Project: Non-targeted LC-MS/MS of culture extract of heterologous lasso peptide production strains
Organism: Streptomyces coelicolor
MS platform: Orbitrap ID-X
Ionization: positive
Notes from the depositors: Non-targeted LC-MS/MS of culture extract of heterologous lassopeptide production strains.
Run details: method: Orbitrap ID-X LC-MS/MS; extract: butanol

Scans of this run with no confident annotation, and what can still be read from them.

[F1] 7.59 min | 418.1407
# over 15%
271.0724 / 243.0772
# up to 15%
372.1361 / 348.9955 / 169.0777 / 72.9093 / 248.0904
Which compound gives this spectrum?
No annotation.

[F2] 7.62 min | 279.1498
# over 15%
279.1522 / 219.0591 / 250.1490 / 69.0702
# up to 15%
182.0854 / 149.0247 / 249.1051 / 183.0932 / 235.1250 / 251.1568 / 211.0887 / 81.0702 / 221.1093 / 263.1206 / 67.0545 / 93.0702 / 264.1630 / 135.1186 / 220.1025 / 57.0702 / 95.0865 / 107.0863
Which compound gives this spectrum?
Small ions: 93.0702 C7H9+, 81.0702 C6H9+, 69.0702 C5H9+, 67.0545 C5H7+, 57.0702 C4H9+.

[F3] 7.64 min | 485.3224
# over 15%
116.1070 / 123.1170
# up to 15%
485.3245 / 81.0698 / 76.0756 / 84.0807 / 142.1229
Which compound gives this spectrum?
Tentative composition C25H45N2O7+.
Annotated peaks: 76.0756 C3H10NO+; 81.0698 C6H9+; 116.1070 C6H14NO+; 123.1170 C9H15+; 485.3245 C25H45N2O7+ precursor
